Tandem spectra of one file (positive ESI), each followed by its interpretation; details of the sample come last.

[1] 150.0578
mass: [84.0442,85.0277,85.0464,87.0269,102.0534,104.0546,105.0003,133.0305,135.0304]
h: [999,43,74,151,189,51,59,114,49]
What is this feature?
Ion formula C5H12NO2S+; adduct and structure open. This scan alone may not settle the call. Elutes at 0.3 min.
Fragment ions: 84.0442 C4H6NO+ (loss of CH6OS); 85.0277 C4H5O2+ (loss of CH7NS); 87.0269 C4H7S+ (loss of CH5NO2); 105.0003 C3H5O2S+ (loss of C2H7N); 133.0305 C5H9O2S+ (loss of NH3)

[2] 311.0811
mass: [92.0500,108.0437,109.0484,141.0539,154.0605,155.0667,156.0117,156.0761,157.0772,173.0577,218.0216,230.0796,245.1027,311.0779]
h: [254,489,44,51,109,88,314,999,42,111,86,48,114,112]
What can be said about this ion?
Likely Sulfadimethoxine, COc1cc(NS(=O)(=O)c2ccc(N)cc2)nc(OC)n1 (C12H14N4O4S, [M+H]+). Elutes at 4.0 min.
Fragment ions: 92.0500 C6H6N+ from *c1ccc(N)cc1; 108.0437 C6H6NO+; 141.0539 C7H9O3+; 154.0605 C6H8N3O2+ from *Nc1cc(OC)nc(OC)n1; 156.0761 C6H10N3O2+ from *Nc1cc(OC)nc(OC)n1; 173.0577 C9H7N3O+•; 218.0216 C6H8N3O4S+ from *S(=O)(=O)Nc1cc(OC)nc(OC)n1; 245.1027 C12H13N4O2+ (loss of H2O2S); 311.0779 C12H15N4O4S+ precursor
Structure candidates for C12H14N4O4S [M+H]+, most likely first: Sulfadimethoxine, COc1cc(NS(=O)(=O)c2ccc(N)cc2)nc(OC)n1 (78%); sulphamoprine, COc1cc(OC)nc(NS(=O)(=O)c2ccc(N)cc2)n1 (9%); Sulfadoxine, COc1ncnc(NS(=O)(=O)c2ccc(N)cc2)c1OC (5%); something else (8%)

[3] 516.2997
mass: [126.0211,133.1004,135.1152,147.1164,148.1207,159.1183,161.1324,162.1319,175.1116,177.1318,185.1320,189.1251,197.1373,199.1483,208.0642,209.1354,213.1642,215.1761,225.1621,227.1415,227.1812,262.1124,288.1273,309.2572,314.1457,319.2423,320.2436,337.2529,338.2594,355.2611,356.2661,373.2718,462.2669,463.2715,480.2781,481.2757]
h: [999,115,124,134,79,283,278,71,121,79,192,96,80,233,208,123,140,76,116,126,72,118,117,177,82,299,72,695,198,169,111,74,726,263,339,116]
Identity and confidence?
Ion C26H46NO7S+, likely [M+H]+ of C26H45NO7S; structure open. Elutes at 4.0 min.
Fragment ions: 126.0211 C2H8NO3S+; 133.1004 C10H13+; 147.1164 C11H15+; 161.1324 C12H17+; 175.1116 C12H15O+; 185.1320 C14H17+; 209.1354 C13H21S+; 225.1621 C17H21+; 227.1415 C16H19O+; 227.1812 C14H27S+; 309.2572 C23H33+; 319.2423 C21H35S+; 337.2529 C21H37OS+; 338.2594 C24H34O+•; 355.2611 C24H35O2+; 373.2718 C24H37O3+; 462.2669 C26H40NO4S+ (loss of 3 H2O)
Structure candidates for C26H45NO7S [M+H]+, most likely first: taurohyocholic acid, CC(CCC(=O)NCCS(=O)(=O)O)C1CCC2C3C(O)C(O)C4CC(O)CCC4(C)C3CCC12C (20%); CC(CCC(=O)O)C1CCC2C3C(O)CC4CC(NCCS(=O)(=O)O)CCC4(C)C3CC(O)C12C (10%); CC(CCC(=O)NCCS(=O)(=O)O)C1CCC2C3(O)CCC4CC(O)CCC4(C)C3CC(O)C12C (4%); something else (66%)

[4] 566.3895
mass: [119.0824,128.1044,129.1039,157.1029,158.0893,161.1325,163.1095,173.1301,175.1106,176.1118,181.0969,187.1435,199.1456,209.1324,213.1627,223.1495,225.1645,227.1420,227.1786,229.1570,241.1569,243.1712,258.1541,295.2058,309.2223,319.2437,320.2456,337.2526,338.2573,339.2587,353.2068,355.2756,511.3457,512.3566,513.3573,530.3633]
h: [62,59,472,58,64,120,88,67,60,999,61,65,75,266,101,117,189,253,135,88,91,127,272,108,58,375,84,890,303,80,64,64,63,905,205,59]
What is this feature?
Neutral losses: 3 H2O to 512.3566. Low-mass fragments fit 161.1325 C12H17+. Elutes at 5.6 min.

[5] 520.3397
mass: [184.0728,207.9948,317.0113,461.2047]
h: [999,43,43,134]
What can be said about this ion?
Probably LPC 18:2, C26H50NO7P, as [M+H]+. Elutes at 6.2 min.
Fragment ions: 184.0728 C5H15NO4P+

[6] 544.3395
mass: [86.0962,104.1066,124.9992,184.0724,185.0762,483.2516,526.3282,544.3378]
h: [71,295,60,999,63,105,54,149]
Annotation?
Probably LPC 20:4, C28H50NO7P, as [M+H]+. Elutes at 6.3 min.
Fragment ions: 86.0962 C5H12N+; 104.1066 C5H14NO+; 124.9992 C2H6O4P+; 184.0724 C5H15NO4P+; 526.3282 C28H49NO6P+ (loss of H2O); 544.3378 C28H51NO7P+ precursor

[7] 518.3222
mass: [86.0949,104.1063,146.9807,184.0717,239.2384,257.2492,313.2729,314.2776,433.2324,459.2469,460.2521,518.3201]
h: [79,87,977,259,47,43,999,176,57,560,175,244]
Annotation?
A weak lead: LPC 16:0, C24H50NO7P, [M+Na]+. Elutes at 6.3 min.
Fragment ions: 104.1063 C5H14NO+; 146.9807 C2H5NaO4P+; 313.2729 C19H37O3+; 433.2324 C19H39NaO7P+ (loss of C5H11N); 459.2469 C21H41NaO7P+ (loss of C3H9N); 518.3201 C24H50NNaO7P+ precursor

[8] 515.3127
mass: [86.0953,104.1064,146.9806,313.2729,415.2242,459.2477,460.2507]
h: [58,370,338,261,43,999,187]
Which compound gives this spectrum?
Neutral losses: C4H8 to 459.2477. Low-mass fragments fit 104.1064 C5H14NO+, 86.0953 C5H12N+. Elutes at 6.5 min.

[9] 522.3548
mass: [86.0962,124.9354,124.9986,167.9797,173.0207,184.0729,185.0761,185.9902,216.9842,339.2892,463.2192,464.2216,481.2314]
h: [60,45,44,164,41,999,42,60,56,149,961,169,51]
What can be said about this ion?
Ion formula C26H53NO7P+; adduct and structure open. Some main peaks are unassigned, so the spectrum may be mixed. Elutes at 6.6 min.

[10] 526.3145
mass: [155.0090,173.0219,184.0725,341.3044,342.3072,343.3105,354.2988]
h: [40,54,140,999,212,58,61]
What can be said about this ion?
A weak lead: LPS 18:0, C24H48NO9P, [M+H]+. Elutes at 6.8 min.
Fragment ions: 155.0090 C3H8O5P+; 184.0725 C5H15NO4P+; 341.3044 C21H41O3+; 354.2988 C21H40NO3+

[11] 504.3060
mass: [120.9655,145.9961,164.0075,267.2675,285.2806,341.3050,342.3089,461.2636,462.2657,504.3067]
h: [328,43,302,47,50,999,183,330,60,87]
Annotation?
Probably LPE 18:0, C23H48NO7P, as [M+Na]+. Elutes at 6.9 min.
Fragment ions: 145.9961 C2H6NNaO3P+; 164.0075 C2H8NNaO4P+; 267.2675 C18H35O+; 341.3050 C21H41O3+; 461.2636 C21H43NaO7P+ (loss of C2H5N); 504.3067 C23H48NNaO7P+ precursor

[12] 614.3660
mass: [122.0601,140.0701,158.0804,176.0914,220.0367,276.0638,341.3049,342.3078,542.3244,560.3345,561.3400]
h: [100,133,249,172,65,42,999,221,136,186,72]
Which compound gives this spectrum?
Low-mass fragments fit 158.0804 C7H12NO3+, 140.0701 C7H10NO2+, 122.0601 C7H8NO+. Elutes at 6.9 min.

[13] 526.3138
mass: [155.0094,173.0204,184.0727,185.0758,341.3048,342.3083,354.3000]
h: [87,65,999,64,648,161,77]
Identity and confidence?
A weak lead: LPS 18:0, C24H48NO9P, [M+H]+. Elutes at 6.9 min.
Fragment ions: 155.0094 C3H8O5P+; 173.0204 C3H10O6P+; 184.0727 C5H15NO4P+; 341.3048 C21H41O3+; 354.3000 C21H40NO3+

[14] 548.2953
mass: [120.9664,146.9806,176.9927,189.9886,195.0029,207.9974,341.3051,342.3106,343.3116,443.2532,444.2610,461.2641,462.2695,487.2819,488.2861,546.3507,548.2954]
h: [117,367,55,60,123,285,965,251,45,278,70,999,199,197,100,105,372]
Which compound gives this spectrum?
A weak lead: LPS 18:0, C24H48NO9P, [M+Na]+. Elutes at 7.0 min.
Fragment ions: 146.9806 C2H5NaO4P+; 189.9886 C5H5NO5P+; 195.0029 C3H9NaO6P+; 207.9974 C3H8NNaO6P+; 341.3051 C21H41O3+; 461.2641 C23H42O7P+ (loss of CH6NNaO2); 548.2954 C24H48NNaO9P+ precursor

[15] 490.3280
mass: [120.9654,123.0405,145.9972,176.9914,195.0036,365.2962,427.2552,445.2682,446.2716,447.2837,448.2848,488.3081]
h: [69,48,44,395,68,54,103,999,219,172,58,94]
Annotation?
A weak lead: LPE O-18:0, C23H50NO6P, [M+Na]+. Elutes at 7.2 min.
Fragment ions: 145.9972 C2H6NNaO3P+; 176.9914 C3H7NaO5P+; 445.2682 C21H43NaO6P+ (loss of C2H7N); 447.2837 C21H45NaO6P+ (loss of C2H5N)

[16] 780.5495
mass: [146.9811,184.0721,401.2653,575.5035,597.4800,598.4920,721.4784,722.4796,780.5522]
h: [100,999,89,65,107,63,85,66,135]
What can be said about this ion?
Ion formula probably C42H80NNaO8P+. Elutes at 7.6 min.
Fragment ions: 146.9811 C2H5NaO4P+; 780.5522 C42H80NNaO8P+ precursor

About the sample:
Organism or sample type: Mus musculus
Acquired on: maXis
Study design: Mice on normal chow or a protein restricted diet were gavaged with one of three isotopically labeled conjugated bile acids (Leu-CA, Phe-CA, Tyr-CA). Liver, small intestine and colon were extracted and analysed by LC-MS/MS to follow bile acid metabolism across tissues and diets.
Preparation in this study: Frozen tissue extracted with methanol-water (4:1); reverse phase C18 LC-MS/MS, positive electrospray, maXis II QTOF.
This injection: latitude and longitude as deposited: 32.88 N, 117.23 W; material: small intestine; treatment: gavage of labeled Tyr-CA; medium: normal chow; method: C18 reverse phase, ESI positive, maXis II; extract: methanol-water (4:1); sex: female
Project: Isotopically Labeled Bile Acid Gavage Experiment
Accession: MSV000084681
